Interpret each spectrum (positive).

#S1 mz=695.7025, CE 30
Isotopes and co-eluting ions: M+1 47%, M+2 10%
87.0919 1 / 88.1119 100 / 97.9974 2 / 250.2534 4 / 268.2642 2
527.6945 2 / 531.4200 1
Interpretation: Tentative formulas, best first: C44H91N2O3+, score 0.84. If right, neutral C44H90N2O3, [M+H]+. Under C44H91N2O3+: peaks explained: 250.2534 C17H32N+, 88.1119 C5H14N+. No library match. Eluted at 1066 s.

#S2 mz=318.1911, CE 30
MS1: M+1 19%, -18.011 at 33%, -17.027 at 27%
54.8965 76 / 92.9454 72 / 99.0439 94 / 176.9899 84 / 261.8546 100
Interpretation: Composition C15H28NO6+; not identified further. A better scan would help confirm this. Much of the strong signal is not assigned to this ion. Eluted at 1066 s.

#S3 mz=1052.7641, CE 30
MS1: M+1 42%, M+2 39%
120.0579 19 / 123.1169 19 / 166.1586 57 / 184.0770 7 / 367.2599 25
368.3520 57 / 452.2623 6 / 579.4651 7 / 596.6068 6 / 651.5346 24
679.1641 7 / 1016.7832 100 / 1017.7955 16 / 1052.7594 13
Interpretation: Fragments with one fitting formula: 166.1586 C11H20N+, 123.1169 C9H15+. No confident formula. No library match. Eluted at 1068 s.

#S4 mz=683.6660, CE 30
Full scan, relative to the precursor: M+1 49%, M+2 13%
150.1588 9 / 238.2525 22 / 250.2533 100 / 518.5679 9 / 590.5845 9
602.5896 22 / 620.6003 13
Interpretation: Fragments: 590.5845 C39H76NO2+, 250.2533 C17H32N+, 238.2525 C16H32N+. Likely the lipid Cer 42:1;O3 (C42H83NO4, [M+NH4]+). Eluted at 1068 s.

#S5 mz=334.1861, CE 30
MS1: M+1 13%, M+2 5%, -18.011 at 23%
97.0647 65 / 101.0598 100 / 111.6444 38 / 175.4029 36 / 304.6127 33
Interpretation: Composition C15H28NO7+; not identified further. A better scan would help confirm this. Eluted at 1066 s.

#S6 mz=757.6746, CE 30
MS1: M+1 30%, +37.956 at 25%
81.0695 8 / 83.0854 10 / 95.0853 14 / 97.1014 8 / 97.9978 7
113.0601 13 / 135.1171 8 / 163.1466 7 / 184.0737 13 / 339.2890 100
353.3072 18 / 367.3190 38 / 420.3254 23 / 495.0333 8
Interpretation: Best ion formula, uncertain: C45H90NO7+. What was isolated is the M+1 isotope of that ion. Eluted at 1068 s.

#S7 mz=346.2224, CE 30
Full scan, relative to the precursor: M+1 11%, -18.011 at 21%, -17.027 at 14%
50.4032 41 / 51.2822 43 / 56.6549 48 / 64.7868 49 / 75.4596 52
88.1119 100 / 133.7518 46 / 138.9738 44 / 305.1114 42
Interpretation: Best ion formula, uncertain: C17H32NO6+. A better scan would help confirm this. Much of the strong signal is not assigned to this ion. Eluted at 1066 s.

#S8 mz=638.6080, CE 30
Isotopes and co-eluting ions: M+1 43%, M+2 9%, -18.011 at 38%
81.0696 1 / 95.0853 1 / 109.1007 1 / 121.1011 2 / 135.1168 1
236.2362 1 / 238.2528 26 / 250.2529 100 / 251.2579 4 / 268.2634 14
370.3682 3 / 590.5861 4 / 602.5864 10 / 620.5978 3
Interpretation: Mass differences fit 2 H2O to 602.5864. Likely the lipid Cer 40:1;O3 (C40H79NO4, [M+H]+). Eluted at 1067 s.

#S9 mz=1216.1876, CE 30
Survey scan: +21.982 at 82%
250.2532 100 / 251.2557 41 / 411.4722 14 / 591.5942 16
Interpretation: Tentatively the lipid Cer 39:1;O2 (C39H77NO3, [2M+H]+). This ion alone may not settle the call. Eluted at 1068 s.

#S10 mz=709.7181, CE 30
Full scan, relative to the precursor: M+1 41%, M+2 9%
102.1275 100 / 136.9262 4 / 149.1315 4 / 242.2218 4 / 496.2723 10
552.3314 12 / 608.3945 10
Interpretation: Fragments with one fitting formula: 102.1275 C6H16N+. Tentative formulas, best first: C45H93N2O3+, score 0.16. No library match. Eluted at 1067 s.

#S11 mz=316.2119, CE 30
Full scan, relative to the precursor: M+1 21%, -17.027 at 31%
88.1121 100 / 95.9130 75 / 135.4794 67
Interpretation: Composition C16H30NO5+; not identified further. A better scan would help confirm this. Much of the strong signal is not assigned to this ion. Eluted at 1066 s.

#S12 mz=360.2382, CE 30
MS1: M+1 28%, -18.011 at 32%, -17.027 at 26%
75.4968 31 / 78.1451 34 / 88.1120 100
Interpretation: Best ion formula, uncertain: C18H34NO6+. A better scan would help confirm this. Eluted at 1066 s.

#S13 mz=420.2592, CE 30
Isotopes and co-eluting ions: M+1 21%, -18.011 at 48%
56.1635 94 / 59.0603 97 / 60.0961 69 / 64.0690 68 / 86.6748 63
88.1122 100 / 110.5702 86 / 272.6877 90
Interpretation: Best ion formula, uncertain: C20H38NO8+. A better scan would help confirm this. Much of the strong signal is not assigned to this ion. Eluted at 1066 s.

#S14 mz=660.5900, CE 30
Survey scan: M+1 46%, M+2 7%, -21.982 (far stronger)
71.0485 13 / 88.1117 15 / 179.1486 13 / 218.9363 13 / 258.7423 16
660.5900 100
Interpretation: Composition C40H79NNaO4+; not identified further. This ion alone may not settle the call. Eluted at 1068 s.

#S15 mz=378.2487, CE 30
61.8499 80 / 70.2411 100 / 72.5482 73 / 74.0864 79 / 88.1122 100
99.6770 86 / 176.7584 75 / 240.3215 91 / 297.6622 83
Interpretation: Best ion formula, uncertain: C18H36NO7+. A better scan would help confirm this. Much of the strong signal is not assigned to this ion. The spectrum may be mixed. Eluted at 1067 s.

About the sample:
Sample origin: Caenorhabditis elegans
Instrument: Thermo Orbitrap ID-X Tribrid
Material: whole worms (day 1 adults)
Time: day 1 adult
Genotype: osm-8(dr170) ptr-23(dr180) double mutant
Method: positive mode lipidomics, C18
Medium: NGM plates with OP50, 51 mM NaCl
Sample: sample source: C.Elegans tissue
Study: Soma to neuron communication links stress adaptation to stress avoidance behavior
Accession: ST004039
